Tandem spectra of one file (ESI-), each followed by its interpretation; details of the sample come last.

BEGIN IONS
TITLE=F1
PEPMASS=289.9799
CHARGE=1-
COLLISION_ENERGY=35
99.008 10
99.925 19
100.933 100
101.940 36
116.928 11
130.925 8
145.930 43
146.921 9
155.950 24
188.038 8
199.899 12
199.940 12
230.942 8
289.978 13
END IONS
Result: Likely inorganic or metal-containing ion. Estimated probability 0.80. Eluted at 353 s.

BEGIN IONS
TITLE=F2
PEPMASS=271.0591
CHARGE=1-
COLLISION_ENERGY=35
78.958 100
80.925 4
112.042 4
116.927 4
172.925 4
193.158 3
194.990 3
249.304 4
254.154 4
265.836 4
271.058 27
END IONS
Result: Likely inorganic or metal-containing ion. Estimated probability 0.65. Eluted at 355 s.

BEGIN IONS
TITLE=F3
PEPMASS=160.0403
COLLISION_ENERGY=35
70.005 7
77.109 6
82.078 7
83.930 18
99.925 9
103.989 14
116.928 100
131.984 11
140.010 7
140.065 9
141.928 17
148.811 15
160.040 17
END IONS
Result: Likely inorganic or metal-containing ion. Estimated probability 0.80. The spectrum may be mixed. Eluted at 362 s.

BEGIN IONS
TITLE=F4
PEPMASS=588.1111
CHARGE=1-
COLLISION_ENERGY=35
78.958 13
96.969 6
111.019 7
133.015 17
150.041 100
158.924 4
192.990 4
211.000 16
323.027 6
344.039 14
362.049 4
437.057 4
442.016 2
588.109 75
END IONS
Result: Likely formula C19H24N7O13P ([M-H]-, ion C19H23N7O13P-). Likely class: Purine nucleotides. Estimated probability 0.79. Eluted at 365 s.
Peaks: 78.958 = O3P-; 96.969 = H2O4P-; 111.019 = C4H3N2O2-; 150.041 = C5H4N5O-; 211.000 = C5H8O7P-; 588.109 = C19H23N7O13P- (precursor)
Possible structures for C19H24N7O13P [M-H]- (probability): Nc1nc2c(ncn2C2OC(CO)C(OP(=O)(O)OCC3OC(n4ccc(=O)[nH]c4=O)C(O)C3O)C2O)c(=O)[nH]1: 0.30; Nc1nc2c(ncn2C2OC(COP(=O)(O)OC3C(CO)OC(n4ccc(=O)[nH]c4=O)C3O)C(O)C2O)c(=O)[nH]1: 0.09; N=c1nc(O)c2ncn(C3OC(COP(=O)(O)OC4C(O)C(CO)OC4n4ccc(O)nc4=O)C(O)C3O)c2[nH]1: 0.07; something else: 0.54

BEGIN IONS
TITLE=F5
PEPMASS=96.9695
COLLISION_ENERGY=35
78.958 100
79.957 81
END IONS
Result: Composition H2O4P-; not identified further. May be an in-source fragment. Estimated probability 0.95. The spectrum may be mixed. Eluted at 370 s.
Peaks: 78.958 = O3P- (H2O lost)

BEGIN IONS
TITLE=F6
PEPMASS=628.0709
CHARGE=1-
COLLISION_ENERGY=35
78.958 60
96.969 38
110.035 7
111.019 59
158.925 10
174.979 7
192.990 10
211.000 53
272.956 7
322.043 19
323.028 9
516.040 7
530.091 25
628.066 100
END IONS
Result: Likely formula C18H25N5O16P2 ([M-H]-, ion C18H24N5O16P2-). Estimated probability 0.98. Eluted at 383 s.
Peaks: 78.958 = O3P-; 96.969 = H2O4P-; 110.035 = C4H4N3O-; 111.019 = C4H3N2O2-; 174.979 = C5H4O5P-; 192.990 = C5H6O6P-; 211.000 = C5H8O7P-; 530.091 = C18H21N5O12P- (H3PO4 lost); 628.066 = C18H24N5O16P2- (precursor)
Possible structures for C18H25N5O16P2 [M-H]- (probability): Nc1ccn(C2OC(COP(=O)(O)O)C(OP(=O)(O)OCC3OC(n4ccc(=O)[nH]c4=O)C(O)C3O)C2O)c(=O)n1: 0.27; Nc1ccn(C2OC(COP(=O)(O)OC3C(COP(=O)(O)O)OC(n4ccc(=O)[nH]c4=O)C3O)C(O)C2O)c(=O)n1: 0.19; something else: 0.54

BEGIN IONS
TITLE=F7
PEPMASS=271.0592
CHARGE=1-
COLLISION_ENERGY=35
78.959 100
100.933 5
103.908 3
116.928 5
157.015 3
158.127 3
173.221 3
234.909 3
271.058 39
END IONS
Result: Ion formula probably C8H16O8P-. Estimated probability 0.61. Eluted at 386 s.
Peaks: 78.959 = O3P-; 271.058 = C8H16O8P- (precursor)
Possible structures for C8H17O8P [M-H]- (probability): COC1OC(COP(=O)(O)O)C(C)C(O)C1O: 0.11; COC1C(COP(=O)(O)O)OC(C)C(O)C1O: 0.05; CC1OC(CCOP(=O)(O)O)C(O)C(O)C1O: 0.03; something else: 0.81

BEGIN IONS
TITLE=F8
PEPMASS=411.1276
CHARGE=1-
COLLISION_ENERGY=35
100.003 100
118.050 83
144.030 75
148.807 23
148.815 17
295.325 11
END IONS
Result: [M-H]- of C15H20N6O8, probably N6-Threonylcarbamoyladenosine, CC(O)C(NC(=O)Nc1ncnc2c1ncn2C1OC(CO)C(O)C1O)C(=O)O. Estimated probability 0.83. Eluted at 390 s.
Peaks: 100.003 = C3H2NO3-; 118.050 = C4H8NO3-; 144.030 = C5H6NO4-
Possible structures for C15H20N6O8 [M-H]- (probability): N6-Threonylcarbamoyladenosine, CC(O)C(NC(=O)Nc1ncnc2c1ncn2C1OC(CO)C(O)C1O)C(=O)O: 0.83; something else: 0.17

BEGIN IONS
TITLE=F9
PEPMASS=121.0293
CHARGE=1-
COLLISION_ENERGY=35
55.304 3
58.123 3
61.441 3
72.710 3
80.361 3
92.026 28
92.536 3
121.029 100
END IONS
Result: Composition C7H5O2-; not identified further. A better scan would help confirm this. Estimated probability 0.95. Eluted at 391 s.
Peaks: 92.026 = C6H4O-•; 121.029 = C7H5O2- (precursor)
Possible structures for C7H6O2 [M-H]- (probability): 4-hydroxybenzaldehyde, O=Cc1ccc(O)cc1: 0.30; 2-Hydroxybenzaldehyde, O=Cc1ccccc1O: 0.07; something else: 0.63

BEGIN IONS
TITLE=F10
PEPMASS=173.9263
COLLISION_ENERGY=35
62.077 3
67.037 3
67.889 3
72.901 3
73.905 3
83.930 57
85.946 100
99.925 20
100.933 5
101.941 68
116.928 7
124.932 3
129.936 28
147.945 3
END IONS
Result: Likely inorganic or metal-containing ion. Estimated probability 0.80. Eluted at 405 s.

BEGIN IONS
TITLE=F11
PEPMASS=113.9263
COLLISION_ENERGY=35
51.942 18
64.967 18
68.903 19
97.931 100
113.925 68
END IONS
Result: Likely inorganic or metal-containing ion. Estimated probability 0.65. Eluted at 407 s.

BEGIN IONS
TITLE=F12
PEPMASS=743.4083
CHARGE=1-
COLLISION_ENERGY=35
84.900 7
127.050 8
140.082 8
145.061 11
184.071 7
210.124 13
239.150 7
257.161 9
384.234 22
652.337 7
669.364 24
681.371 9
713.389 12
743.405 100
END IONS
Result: No confident formula. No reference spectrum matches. Eluted at 419 s.

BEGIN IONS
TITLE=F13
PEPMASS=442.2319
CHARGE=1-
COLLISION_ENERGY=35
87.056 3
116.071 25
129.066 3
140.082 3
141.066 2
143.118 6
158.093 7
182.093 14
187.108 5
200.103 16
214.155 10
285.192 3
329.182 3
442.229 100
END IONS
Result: No confident formula. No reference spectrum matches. Eluted at 420 s.

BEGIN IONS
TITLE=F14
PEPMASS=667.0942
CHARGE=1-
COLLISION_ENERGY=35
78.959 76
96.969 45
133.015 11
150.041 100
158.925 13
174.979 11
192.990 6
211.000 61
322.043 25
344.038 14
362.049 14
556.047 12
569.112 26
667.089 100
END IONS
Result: [M-H]- of C19H26N8O15P2; a weak lead is Nc1ccn(C2OC(COP(=O)(O)O)C(OP(=O)(O)OCC3OC(n4cnc5c(=O)[nH]c(N)nc54)C(O)C3O)C2O)c(=O)n1 or something close to it. Estimated probability 0.53. Eluted at 422 s.
Peaks: 78.959 = O3P-; 96.969 = H2O4P-; 150.041 = C5H4N5O-; 174.979 = C5H4O5P-; 192.990 = C5H6O6P-; 211.000 = C5H8O7P-; 556.047 = C15H20N5O14P2-; 569.112 = C19H22N8O11P- (H3PO4 lost); 667.089 = C19H25N8O15P2- (precursor)
Possible structures for C19H26N8O15P2 [M-H]- (probability): Nc1ccn(C2OC(COP(=O)(O)O)C(OP(=O)(O)OCC3OC(n4cnc5c(=O)[nH]c(N)nc54)C(O)C3O)C2O)c(=O)n1: 0.22; Nc1ccn(C2OC(COP(=O)(O)OC3C(COP(=O)(O)O)OC(n4cnc5c(O)nc(N)nc54)C3O)C(O)C2O)c(=O)n1: 0.09; Nc1ccn(C2OC(CO)C(OP(=O)(O)OCC3OC(n4cnc5c(=O)[nH]c(N)nc54)C(O)C3OP(=O)(O)O)C2O)c(=O)n1: 0.07; Nc1ccn(C2OC(COP(=O)(O)OC3C(CO)OC(n4cnc5c(=O)[nH]c(N)nc54)C3O)C(OP(=O)(O)O)C2O)c(=O)n1 (in silico): 0.03; something else: 0.59

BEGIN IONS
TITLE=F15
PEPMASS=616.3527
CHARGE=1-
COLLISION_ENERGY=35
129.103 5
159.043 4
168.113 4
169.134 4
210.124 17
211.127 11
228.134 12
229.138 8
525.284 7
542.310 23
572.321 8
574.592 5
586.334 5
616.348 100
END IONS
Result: Likely formula C26H48N8O9 ([M-H]-, ion C26H47N8O9-). The selected precursor is its M+1 isotope peak. Estimated probability 0.87. Eluted at 435 s.

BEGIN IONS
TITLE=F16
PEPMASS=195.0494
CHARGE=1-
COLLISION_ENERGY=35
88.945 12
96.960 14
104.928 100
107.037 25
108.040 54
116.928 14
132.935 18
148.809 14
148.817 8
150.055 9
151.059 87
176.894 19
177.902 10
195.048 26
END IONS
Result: Composition C9H8NO4-; not identified further. The selected precursor is its M+1 isotope peak. Eluted at 435 s.

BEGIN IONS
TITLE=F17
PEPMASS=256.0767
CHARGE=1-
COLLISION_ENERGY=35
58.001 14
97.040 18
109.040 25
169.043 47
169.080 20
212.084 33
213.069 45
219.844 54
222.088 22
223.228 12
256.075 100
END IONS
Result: Ion formula probably C10H14N3O3S-. Estimated probability 0.78. Eluted at 438 s.
Peaks: 97.040 = C4H5N2O-; 109.040 = C5H5N2O-; 169.043 = C7H9N2OS- (C3H5NO2 lost); 169.080 = C8H13N2S- (C2HNO3 lost); 212.084 = C9H14N3OS- (CO2 lost); 213.069 = C9H13N2O2S- (HNCO lost); 222.088 = C10H12N3O3- (H2S lost); 256.075 = C10H14N3O3S- (precursor)

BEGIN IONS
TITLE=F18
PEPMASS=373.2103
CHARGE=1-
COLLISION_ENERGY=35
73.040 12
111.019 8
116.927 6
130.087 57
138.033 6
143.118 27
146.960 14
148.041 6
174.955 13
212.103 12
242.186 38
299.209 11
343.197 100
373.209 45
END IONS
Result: Likely formula C16H30N4O6 ([M-H]-, ion C16H29N4O6-). A better scan would help confirm this. Estimated probability 0.92. Eluted at 440 s.
Peaks: 73.040 = C2H5N2O-; 111.019 = C4H3N2O2-; 130.087 = C6H12NO2-; 143.118 = C7H15N2O-; 212.103 = C9H14N3O3-; 242.186 = C12H24N3O2-; 343.197 = C15H27N4O5- (CH2O lost); 373.209 = C16H29N4O6- (precursor)

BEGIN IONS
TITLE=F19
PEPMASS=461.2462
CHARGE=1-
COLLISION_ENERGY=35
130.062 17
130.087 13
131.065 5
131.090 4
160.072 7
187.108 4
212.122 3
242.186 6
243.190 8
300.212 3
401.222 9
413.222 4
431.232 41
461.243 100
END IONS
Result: Composition C19H34N5O8-; not identified further. The selected precursor is its M+1 isotope peak. Eluted at 441 s.

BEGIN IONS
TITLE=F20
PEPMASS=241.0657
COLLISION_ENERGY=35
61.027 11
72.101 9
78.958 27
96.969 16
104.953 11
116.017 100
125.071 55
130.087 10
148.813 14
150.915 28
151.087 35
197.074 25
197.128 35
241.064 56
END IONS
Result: Composition C10H13N2O3S-; not identified further. A better scan would help confirm this. Estimated probability 0.92. The spectrum may be mixed. Eluted at 445 s.
Peaks: 116.017 = C4H6NOS-; 125.071 = C6H9N2O-; 151.087 = C8H11N2O- (C2H2O2S lost); 197.074 = C9H13N2OS- (CO2 lost); 241.064 = C10H13N2O3S- (precursor)
Possible structures for C10H14N2O3S [M-H]- (probability): alpha-Dehydrobiotin, O=C(O)C=CCCC1SCC2NC(=O)NC21: 0.14; CC=NC1C(=O)N2C1SC(C)(C)C2C(=O)O: 0.03; something else: 0.83

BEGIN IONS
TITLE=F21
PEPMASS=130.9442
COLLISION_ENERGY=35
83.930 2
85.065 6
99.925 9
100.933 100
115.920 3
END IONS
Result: Likely inorganic or metal-containing ion. Estimated probability 0.80. The spectrum may be mixed. Eluted at 447 s.

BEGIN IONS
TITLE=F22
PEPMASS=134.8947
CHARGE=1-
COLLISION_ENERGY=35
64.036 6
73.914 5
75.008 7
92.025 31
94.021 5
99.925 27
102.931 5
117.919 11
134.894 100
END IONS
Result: Likely inorganic or metal-containing ion. Estimated probability 0.80. The spectrum may be mixed. Eluted at 449 s.

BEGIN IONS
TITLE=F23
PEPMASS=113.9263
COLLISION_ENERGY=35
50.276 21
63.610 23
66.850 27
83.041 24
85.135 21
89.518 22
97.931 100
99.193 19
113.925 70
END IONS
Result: Likely inorganic or metal-containing ion. A better scan would help confirm this. Estimated probability 0.72. Eluted at 450 s.

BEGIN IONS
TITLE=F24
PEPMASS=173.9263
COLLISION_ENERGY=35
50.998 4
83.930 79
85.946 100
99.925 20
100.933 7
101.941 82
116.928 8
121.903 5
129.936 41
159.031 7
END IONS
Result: Likely inorganic or metal-containing ion. Estimated probability 0.80. Eluted at 453 s.

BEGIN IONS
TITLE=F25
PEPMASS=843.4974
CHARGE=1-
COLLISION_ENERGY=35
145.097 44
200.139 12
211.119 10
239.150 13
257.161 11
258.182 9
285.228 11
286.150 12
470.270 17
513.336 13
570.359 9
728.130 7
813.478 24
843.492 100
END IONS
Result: No confident formula. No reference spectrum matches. Eluted at 455 s.

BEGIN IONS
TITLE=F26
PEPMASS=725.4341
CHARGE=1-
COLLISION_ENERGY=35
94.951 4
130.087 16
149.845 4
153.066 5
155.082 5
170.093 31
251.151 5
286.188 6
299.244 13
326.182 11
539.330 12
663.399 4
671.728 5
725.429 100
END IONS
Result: No confident formula. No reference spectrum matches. Eluted at 457 s.

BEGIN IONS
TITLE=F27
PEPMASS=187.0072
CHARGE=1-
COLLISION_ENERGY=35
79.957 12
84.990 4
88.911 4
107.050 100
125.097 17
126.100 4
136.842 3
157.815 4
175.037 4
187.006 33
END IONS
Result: Likely formula C7H8O4S ([M-H]-, ion C7H7O4S-). A better scan would help confirm this. Estimated probability 0.90. Eluted at 457 s.
Peaks: 107.050 = C7H7O- (SO3 lost); 187.006 = C7H7O4S- (precursor)
Possible structures for C7H8O4S [M-H]- (probability): p-Cresol sulfate, Cc1ccc(OS(=O)(=O)O)cc1: 0.14; o-cresol sulfate, Cc1ccccc1OS(=O)(=O)O: 0.09; 1-methyl-4-oxocyclohexa-2,5-diene-1-sulfonic acid, CC1(S(=O)(=O)O)C=CC(=O)C=C1: 0.05; 3-prop-2-enylfuran-2-sulfonic acid, C=CCc1ccoc1S(=O)(=O)O: 0.05; 4-methyl-5-oxocyclohexa-1,3-diene-1-sulfonic acid, CC1=CC=C(S(=O)(=O)O)CC1=O: 0.04; something else: 0.63

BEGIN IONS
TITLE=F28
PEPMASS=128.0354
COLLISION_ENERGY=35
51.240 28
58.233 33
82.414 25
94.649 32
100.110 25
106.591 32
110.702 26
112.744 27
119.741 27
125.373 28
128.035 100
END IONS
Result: Ion formula probably C5H6NO3-. A better scan would help confirm this. Some main peaks are unassigned, so the spectrum may be mixed. Eluted at 461 s.

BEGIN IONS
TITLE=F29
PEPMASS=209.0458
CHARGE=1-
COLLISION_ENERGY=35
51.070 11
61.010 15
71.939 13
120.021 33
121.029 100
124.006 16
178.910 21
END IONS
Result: Likely formula C10H10O5 ([M-H]-, ion C10H9O5-). Estimated probability 0.72. Eluted at 467 s.
Peaks: 120.021 = C7H4O2-•; 121.029 = C7H5O2- (C3H4O3 lost)
Possible structures for C10H10O5 [M-H]- (probability): 4-[(2-hydroxyethoxy)carbonyl]benzoic acid, O=C(O)c1ccc(C(=O)OCCO)cc1: 0.38; 4-(methoxymethoxycarbonyl)benzoic acid, COCOC(=O)c1ccc(C(=O)O)cc1: 0.06; something else: 0.56

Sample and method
Source: Homo sapiens
Instrument: Thermo Fusion Tribrid Orbitrap
Sample: treatment: before FMT-AID; clinical group: ulcerative colitis; material: colon biopsy; chromatography: Reversed phase; ACQUITY UPLC CSH C18 (100 x 1 mm, 1.7 um); factor: Pre-FMT; sample source: Biopsy
Project: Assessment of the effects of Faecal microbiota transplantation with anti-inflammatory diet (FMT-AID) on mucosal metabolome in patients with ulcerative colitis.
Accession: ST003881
